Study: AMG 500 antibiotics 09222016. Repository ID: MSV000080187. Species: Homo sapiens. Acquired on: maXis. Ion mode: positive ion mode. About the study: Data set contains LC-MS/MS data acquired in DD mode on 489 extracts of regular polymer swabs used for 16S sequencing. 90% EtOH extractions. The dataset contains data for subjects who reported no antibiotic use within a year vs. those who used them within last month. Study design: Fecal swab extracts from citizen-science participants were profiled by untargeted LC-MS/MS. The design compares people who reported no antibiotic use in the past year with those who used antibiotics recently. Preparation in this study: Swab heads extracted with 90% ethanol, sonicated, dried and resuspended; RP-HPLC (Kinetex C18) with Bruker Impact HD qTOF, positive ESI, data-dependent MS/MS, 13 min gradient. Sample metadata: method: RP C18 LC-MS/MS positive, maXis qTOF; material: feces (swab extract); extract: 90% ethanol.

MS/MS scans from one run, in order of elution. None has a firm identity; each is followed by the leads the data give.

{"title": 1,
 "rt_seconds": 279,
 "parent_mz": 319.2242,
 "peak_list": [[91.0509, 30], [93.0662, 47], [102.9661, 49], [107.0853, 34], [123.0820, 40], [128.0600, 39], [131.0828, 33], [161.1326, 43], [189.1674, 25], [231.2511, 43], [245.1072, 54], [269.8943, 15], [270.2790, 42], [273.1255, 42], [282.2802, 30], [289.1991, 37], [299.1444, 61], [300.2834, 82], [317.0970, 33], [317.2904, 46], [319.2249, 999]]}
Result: Composition C18H32NaO3+; not identified further. This ion alone may not settle the call.

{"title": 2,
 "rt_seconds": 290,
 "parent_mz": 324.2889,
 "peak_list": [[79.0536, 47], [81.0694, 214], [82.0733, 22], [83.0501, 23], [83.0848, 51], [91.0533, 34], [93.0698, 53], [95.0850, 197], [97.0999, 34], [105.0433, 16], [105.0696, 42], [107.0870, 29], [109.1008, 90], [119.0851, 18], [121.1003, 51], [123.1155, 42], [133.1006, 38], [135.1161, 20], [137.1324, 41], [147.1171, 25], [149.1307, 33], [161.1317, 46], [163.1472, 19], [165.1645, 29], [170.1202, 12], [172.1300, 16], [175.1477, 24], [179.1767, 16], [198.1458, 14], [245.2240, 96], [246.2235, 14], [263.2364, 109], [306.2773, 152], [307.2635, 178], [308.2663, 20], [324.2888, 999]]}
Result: C20H38NO2+; most likely C20H37NO2 as [M+H]+. No structure assigned. (p = 0.95).
Annotated peaks: 324.2888: C20H38NO2+ (precursor); 307.2635: C20H35O2+ (loss of NH3); 306.2773: C20H36NO+ (loss of H2O); 263.2364: C18H31O+ (loss of C2H7NO); 175.1477: C13H19+ (loss of C7H19NO2); 163.1472: C12H19+ (loss of C8H19NO2); 161.1317: C12H17+ (loss of C8H21NO2); 147.1171: C11H15+ (loss of C9H23NO2); 137.1324: C10H17+ (loss of C10H21NO2); 135.1161: C10H15+ (loss of C10H23NO2); 133.1006: C10H13+ (loss of C10H25NO2); 123.1155: C9H15+; 121.1003: C9H13+; 119.0851: C9H11+; 109.1008: C8H13+; 105.0696: C8H9+; 97.0999: C7H13+; 95.0850: C7H11+; 93.0698: C7H9+; 91.0533: C7H7+; 83.0848: C6H11+; 81.0694: C6H9+; 79.0536: C6H7+

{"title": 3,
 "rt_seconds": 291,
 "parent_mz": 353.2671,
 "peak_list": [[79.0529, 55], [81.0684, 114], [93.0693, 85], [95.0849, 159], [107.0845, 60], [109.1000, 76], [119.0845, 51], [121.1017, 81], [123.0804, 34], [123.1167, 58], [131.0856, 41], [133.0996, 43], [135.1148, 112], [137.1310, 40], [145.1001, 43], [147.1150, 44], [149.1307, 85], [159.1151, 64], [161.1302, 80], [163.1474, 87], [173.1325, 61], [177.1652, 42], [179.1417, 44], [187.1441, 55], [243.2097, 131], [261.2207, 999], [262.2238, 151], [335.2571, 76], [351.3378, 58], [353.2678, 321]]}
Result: A weak lead: MG 18:3, C21H36O4, [M+H]+. (p = 0.52).
Annotated peaks: 353.2678: C21H37O4+ (precursor); 335.2571: C21H35O3+ (loss of H2O); 261.2207: C18H29O+ (loss of C3H8O3); 243.2097: C18H27+ (loss of C3H10O4); 179.1417: C12H19O+ (loss of C9H18O3); 173.1325: C13H17+ (loss of C8H20O4); 163.1474: C12H19+ (loss of C9H18O4); 145.1001: C11H13+; 131.0856: C10H11+; 123.1167: C9H15+; 121.1017: C9H13+; 119.0845: C9H11+; 109.1000: C8H13+; 107.0845: C8H11+; 95.0849: C7H11+; 93.0693: C7H9+

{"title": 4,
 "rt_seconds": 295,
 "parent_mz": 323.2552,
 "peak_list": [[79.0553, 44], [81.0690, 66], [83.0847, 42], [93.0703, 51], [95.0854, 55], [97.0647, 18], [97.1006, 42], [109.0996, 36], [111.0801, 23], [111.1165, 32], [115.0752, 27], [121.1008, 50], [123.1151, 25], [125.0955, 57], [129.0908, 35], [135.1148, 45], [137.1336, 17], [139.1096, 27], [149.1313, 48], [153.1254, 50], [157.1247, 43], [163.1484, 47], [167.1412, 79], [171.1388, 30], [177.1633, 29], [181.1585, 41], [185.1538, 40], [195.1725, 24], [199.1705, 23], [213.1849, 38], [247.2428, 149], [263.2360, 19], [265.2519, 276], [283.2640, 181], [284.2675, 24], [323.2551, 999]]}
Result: Best ion formula, uncertain: C18H36NaO3+. (p = 0.85).
Annotated peaks: 323.2551: C18H36NaO3+ (precursor); 265.2519: C18H33O+ (loss of H3NaO2); 263.2360: C18H31O+ (loss of H5NaO2); 213.1849: C13H25O2+ (loss of C5H11NaO); 185.1538: C11H21O2+ (loss of C7H15NaO); 181.1585: C12H21O+ (loss of C6H15NaO2); 177.1633: C13H21+ (loss of C5H15NaO3); 163.1484: C12H19+ (loss of C6H17NaO3); 153.1254: C8H18NaO+ (loss of C10H18O2); 149.1313: C11H17+ (loss of C7H19NaO3); 139.1096: C7H16NaO+ (loss of C11H20O2); 129.0908: C7H13O2+ (loss of C11H23NaO); 125.0955: C8H13O+ (loss of C10H23NaO2); 121.1008: C9H13+; 115.0752: C6H11O2+; 111.1165: C8H15+; 111.0801: C7H11O+; 97.1006: C7H13+; 97.0647: C6H9O+; 95.0854: C7H11+; 93.0703: C7H9+; 83.0847: C6H11+; 81.0690: C6H9+

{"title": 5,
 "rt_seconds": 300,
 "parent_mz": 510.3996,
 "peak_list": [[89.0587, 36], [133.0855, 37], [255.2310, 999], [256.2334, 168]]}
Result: [M+NH4]+ of C26H52O8; a weak lead is CCCCCCCCCCCCCC(=O)OCCOCCOCCOCCOCCOCCO or something close to it. Class: Fatty Acyls. (p = 0.60).
Annotated peaks: 255.2310: C16H31O2+
Structure candidates for C26H52O8 [M+NH4]+, most likely first: CCCCCCCCCCCCCC(=O)OCCOCCOCCOCCOCCOCCO: 0.60; none of these: 0.40

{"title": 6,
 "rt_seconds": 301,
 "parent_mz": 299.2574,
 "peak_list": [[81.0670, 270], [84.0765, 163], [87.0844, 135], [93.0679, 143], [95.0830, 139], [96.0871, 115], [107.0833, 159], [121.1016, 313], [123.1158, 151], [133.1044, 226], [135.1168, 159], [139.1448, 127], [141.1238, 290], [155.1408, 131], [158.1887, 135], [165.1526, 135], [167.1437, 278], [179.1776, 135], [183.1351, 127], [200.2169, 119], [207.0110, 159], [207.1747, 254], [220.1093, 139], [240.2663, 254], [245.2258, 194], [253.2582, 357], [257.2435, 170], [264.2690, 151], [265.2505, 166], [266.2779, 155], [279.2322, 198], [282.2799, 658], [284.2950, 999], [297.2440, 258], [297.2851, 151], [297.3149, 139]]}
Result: Best ion formula, uncertain: C18H35O3+. Much of the strong signal is not assigned to this ion.

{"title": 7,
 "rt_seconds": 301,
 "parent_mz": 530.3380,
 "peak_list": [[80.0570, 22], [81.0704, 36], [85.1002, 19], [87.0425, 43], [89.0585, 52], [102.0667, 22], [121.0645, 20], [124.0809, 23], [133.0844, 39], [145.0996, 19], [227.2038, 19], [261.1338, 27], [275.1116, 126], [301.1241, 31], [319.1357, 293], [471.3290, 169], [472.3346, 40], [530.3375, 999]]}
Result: Fragments with one fitting formula: 121.0645 C8H9O+, 85.1002 C6H13+.

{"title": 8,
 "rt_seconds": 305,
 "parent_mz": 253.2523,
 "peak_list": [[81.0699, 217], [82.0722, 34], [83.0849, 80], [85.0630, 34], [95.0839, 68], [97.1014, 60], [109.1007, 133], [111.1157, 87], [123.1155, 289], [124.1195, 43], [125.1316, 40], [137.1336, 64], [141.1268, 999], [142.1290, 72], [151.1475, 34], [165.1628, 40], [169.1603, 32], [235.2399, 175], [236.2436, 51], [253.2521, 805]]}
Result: C17H33O+; most likely C17H32O as [M+H]+. No structure assigned. (p = 0.89).
Annotated peaks: 253.2521: C17H33O+ (precursor); 165.1628: C12H21+ (loss of C5H12O); 141.1268: C9H17O+ (loss of C8H16); 123.1155: C9H15+ (loss of C8H18O); 111.1157: C8H15+ (loss of C9H18O); 109.1007: C8H13+ (loss of C9H20O); 97.1014: C7H13+ (loss of C10H20O); 83.0849: C6H11+ (loss of C11H22O); 81.0699: C6H9+ (loss of C11H24O)
